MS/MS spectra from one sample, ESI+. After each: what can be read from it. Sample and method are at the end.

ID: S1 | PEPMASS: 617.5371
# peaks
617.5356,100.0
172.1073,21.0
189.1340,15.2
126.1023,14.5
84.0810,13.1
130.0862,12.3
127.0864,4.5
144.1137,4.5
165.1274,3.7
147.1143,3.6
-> Small ions: 172.1073 C7H14N3O2+, 165.1274 C11H17O+, 130.0862 C6H12NO2+, 127.0864 C6H11N2O+, 126.1023 C6H12N3+, 84.0810 C5H10N+. Formula candidates: C37H69N4O3+ (score 0.12, explains 88%). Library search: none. tR 16.7 min.

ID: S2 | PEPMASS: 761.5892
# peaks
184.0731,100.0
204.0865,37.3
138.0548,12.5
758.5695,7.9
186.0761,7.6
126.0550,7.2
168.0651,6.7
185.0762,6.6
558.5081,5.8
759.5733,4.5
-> Small ions: 138.0548 C7H8NO2+, 126.0550 C6H8NO2+. No confident formula. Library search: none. tR 16.8 min.

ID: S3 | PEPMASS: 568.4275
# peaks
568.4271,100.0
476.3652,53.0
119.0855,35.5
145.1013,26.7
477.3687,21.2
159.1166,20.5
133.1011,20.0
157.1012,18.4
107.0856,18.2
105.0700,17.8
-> Small ions: 159.1166 C12H15+, 157.1012 C12H13+, 145.1013 C11H13+, 133.1011 C10H13+, 119.0855 C9H11+, 107.0856 C8H11+, 105.0700 C8H9+. No confident formula. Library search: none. tR 16.8 min.

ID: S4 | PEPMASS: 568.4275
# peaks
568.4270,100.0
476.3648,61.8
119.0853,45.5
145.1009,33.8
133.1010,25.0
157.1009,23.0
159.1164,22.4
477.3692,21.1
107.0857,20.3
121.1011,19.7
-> Small ions: 159.1164 C12H15+, 157.1009 C12H13+, 145.1009 C11H13+, 133.1010 C10H13+, 121.1011 C9H13+, 119.0853 C9H11+, 107.0857 C8H11+. Formula candidates: C36H59NO2P+ (score 0.14, explains 100%). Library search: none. tR 16.8 min.

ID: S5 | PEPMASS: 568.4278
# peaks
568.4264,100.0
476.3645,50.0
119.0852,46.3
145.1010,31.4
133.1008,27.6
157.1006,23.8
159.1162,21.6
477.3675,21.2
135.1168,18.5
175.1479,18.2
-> Small ions: 159.1162 C12H15+, 157.1006 C12H13+, 145.1010 C11H13+, 135.1168 C10H15+, 133.1008 C10H13+, 119.0852 C9H11+. No confident formula. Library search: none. tR 16.9 min.

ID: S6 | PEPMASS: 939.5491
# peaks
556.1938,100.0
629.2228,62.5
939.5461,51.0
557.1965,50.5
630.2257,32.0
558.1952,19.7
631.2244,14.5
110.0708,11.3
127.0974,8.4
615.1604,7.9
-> Small ions: 127.0974 C5H11N4+, 110.0708 C5H8N3+. No confident formula. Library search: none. tR 16.9 min.

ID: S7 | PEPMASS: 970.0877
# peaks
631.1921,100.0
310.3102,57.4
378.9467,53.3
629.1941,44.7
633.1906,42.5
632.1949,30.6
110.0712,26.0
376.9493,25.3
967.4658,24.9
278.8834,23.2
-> No confident formula. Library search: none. tR 16.9 min.

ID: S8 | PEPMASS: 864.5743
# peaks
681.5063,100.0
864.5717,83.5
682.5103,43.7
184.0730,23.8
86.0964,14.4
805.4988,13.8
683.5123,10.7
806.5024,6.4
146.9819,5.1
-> Mass differences fit C3H9N to 805.4988. Ion C46H84NNaO10P+, likely [M+Na]+ of C46H84NO10P; structure open. tR 17.0 min.

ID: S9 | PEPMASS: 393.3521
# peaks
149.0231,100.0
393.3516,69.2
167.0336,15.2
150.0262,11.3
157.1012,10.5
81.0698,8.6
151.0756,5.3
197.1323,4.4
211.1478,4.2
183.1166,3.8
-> Ion formula probably C29H45+. This scan alone may not settle the call. Some main peaks are unassigned, so the spectrum may be mixed. tR 17.0 min.

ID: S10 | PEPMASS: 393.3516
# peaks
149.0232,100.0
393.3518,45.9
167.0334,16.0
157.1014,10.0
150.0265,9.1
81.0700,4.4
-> Ion formula probably C29H45+. This scan alone may not settle the call. Some main peaks are unassigned, so the spectrum may be mixed. tR 17.0 min.

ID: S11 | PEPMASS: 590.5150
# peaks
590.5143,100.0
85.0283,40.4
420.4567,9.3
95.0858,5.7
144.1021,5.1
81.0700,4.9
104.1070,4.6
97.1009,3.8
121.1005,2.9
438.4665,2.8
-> Ion formula probably C37H68NO4+. The call may need more than this one scan. tR 17.1 min.

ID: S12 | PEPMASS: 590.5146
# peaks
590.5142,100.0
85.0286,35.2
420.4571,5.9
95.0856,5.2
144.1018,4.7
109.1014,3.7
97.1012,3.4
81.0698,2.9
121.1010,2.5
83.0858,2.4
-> Small ions: 144.1018 C7H14NO2+, 121.1010 C9H13+, 109.1014 C8H13+, 97.1012 C7H13+, 95.0856 C7H11+, 85.0286 C4H5O2+, 83.0858 C6H11+, 81.0698 C6H9+. Formula candidates: C37H68NO4+ (score 0.86, explains 93%). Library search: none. tR 17.1 min.

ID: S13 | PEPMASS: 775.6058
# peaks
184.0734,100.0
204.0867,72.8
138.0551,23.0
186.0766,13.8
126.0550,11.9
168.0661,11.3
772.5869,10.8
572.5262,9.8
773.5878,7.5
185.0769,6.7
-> Small ions: 168.0661 C8H10NO3+, 138.0551 C7H8NO2+, 126.0550 C6H8NO2+. No confident formula. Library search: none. tR 17.2 min.

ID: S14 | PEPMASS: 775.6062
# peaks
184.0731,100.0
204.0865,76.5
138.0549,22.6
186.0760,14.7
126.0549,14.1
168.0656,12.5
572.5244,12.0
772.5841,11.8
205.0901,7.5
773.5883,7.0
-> Mass differences fit C8H13NO5 to 572.5244. Small ions: 168.0656 C8H10NO3+, 138.0549 C7H8NO2+, 126.0549 C6H8NO2+. No confident formula. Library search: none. tR 17.2 min.

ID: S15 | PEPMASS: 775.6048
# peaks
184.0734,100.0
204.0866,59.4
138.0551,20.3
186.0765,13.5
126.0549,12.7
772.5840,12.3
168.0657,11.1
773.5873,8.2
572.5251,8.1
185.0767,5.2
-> Small ions: 168.0657 C8H10NO3+, 138.0551 C7H8NO2+, 126.0549 C6H8NO2+. No confident formula. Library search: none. tR 17.3 min.

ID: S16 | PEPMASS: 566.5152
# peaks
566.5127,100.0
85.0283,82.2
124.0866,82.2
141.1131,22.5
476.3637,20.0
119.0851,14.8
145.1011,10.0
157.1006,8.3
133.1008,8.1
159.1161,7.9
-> Small ions: 159.1161 C12H15+, 157.1006 C12H13+, 145.1011 C11H13+, 141.1131 C6H13N4+, 133.1008 C10H13+, 124.0866 C6H10N3+, 119.0851 C9H11+, 85.0283 C4H5O2+. No confident formula. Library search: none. tR 17.4 min.

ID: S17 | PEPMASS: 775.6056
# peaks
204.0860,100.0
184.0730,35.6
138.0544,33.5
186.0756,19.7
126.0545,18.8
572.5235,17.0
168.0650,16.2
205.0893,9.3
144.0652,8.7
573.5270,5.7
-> Mass differences fit C8H13NO5 to 572.5235. Small ions: 144.0652 C6H10NO3+. No confident formula. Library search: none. tR 17.4 min.

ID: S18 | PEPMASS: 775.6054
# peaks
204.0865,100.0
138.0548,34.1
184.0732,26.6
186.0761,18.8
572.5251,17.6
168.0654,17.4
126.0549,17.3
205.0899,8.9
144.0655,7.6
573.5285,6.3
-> Mass differences fit C8H13NO5 to 572.5251. Ion C42H83N2O10+, likely [M+H]+ of C42H82N2O10; structure open. tR 17.4 min.
Candidates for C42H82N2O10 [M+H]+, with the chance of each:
CCCCCCCCCCCCCCC(O)C(=O)NC(COC1OC(CO)C(O)C(O)C1NC(C)=O)C(O)C(O)CCCCCCCCCCCC(C)C (in silico), p=0.14
CCCCCCCCCCCCCCC(O)C(=O)NC(COC1OC(CO)C(O)C(O)C1NC(C)=O)C(O)C(O)CCCCCCCCCCCCCC, p=0.05
other, p=0.81

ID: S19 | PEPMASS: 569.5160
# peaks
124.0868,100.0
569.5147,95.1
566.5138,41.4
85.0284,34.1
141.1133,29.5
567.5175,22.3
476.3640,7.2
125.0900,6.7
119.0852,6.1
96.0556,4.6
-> Ion formula probably C36H65N4O+. tR 17.4 min.

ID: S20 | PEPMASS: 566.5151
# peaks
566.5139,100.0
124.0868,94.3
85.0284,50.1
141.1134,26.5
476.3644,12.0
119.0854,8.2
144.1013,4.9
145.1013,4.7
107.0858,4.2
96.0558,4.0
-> Small ions: 145.1013 C11H13+, 119.0854 C9H11+, 85.0284 C4H5O2+. No confident formula. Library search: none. tR 17.4 min.

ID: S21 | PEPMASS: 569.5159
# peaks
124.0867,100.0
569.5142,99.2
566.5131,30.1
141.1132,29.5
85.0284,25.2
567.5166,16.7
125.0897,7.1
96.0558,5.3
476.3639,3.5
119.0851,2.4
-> Ion formula probably C36H65N4O+. tR 17.5 min.

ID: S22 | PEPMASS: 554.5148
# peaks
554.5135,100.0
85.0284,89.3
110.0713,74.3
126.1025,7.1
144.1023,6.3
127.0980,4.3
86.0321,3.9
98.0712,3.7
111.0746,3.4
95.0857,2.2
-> Ion formula probably C34H68NO4+. Class: Fatty Acyls. tR 17.6 min.

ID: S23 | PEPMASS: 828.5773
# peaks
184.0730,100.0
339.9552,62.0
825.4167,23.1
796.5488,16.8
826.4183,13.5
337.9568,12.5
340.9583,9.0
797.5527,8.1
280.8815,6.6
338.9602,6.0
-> Mass differences fit CH4O to 796.5488. Ion formula probably C43H84NNaO10P+. This ion alone may not settle the call. tR 17.6 min.

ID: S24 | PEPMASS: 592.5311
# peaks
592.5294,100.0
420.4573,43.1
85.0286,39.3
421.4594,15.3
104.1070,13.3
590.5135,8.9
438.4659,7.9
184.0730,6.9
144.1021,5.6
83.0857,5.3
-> Tentatively the lipid CAR 30:2 (C37H69NO4, [M+H]+). tR 17.6 min.

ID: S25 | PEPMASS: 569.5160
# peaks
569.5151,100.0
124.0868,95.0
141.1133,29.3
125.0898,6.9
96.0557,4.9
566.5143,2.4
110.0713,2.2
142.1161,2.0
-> Ion formula probably C36H65N4O+. tR 17.6 min.

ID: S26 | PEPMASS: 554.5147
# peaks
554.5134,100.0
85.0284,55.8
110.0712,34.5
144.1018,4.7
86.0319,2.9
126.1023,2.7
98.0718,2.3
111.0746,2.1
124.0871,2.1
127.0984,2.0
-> Ion formula probably C34H68NO4+. Class: Fatty Acyls. tR 17.6 min.

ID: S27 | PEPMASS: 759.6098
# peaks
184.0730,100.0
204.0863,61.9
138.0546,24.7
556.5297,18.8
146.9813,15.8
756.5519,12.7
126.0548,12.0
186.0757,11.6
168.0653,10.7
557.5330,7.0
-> Mass differences fit C8H13NO5 to 556.5297. Small ions: 126.0548 C6H8NO2+. No confident formula. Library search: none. tR 17.6 min.

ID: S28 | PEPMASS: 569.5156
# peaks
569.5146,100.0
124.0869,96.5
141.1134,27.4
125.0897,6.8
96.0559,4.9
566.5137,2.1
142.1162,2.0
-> Ion formula probably C36H65N4O+. tR 17.6 min.

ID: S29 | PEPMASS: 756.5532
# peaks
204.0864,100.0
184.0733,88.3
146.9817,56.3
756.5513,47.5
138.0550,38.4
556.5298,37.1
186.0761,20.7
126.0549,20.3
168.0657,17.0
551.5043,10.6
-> Ion formula probably C42H79NO8P+. tR 17.7 min.

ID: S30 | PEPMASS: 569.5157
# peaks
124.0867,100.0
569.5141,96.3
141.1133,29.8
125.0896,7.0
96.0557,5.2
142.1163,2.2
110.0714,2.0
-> Ion formula probably C36H65N4O+. tR 17.7 min.

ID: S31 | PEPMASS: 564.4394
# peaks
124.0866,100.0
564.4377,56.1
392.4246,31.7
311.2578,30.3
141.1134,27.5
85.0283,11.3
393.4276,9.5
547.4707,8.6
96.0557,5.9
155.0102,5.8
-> Small ions: 124.0866 C6H10N3+, 85.0283 C4H5O2+. No confident formula. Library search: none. tR 17.7 min.

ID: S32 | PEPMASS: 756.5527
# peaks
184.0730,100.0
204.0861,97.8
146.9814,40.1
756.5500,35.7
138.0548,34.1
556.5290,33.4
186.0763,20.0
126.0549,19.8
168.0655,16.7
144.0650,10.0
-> Ion C42H79NO8P+, likely [M+H]+ of C42H78NO8P; structure open. Class: Glycerophospholipids. This scan alone may not settle the call. tR 17.7 min.

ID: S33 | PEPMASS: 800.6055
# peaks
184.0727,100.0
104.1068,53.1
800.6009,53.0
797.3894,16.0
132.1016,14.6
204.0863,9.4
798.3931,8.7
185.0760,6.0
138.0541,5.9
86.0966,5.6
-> Small ions: 104.1068 C5H14NO+, 86.0966 C5H12N+. No confident formula. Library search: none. tR 17.7 min.

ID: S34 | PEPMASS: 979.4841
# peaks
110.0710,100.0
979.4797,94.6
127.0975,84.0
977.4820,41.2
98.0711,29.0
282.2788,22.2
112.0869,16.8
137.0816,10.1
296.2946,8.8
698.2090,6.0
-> Small ions: 127.0975 C5H11N4+, 110.0710 C5H8N3+. No confident formula. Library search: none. tR 17.7 min.

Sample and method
Species: Iotrochota (sponge)
Setting: Solomon Islands
Material: frozen sponge tissue
Extract: dichloromethane-methanol (1:1)
Method: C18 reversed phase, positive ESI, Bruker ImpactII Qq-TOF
Data set: Mass spec data for marine sponges of disparate phylogeny
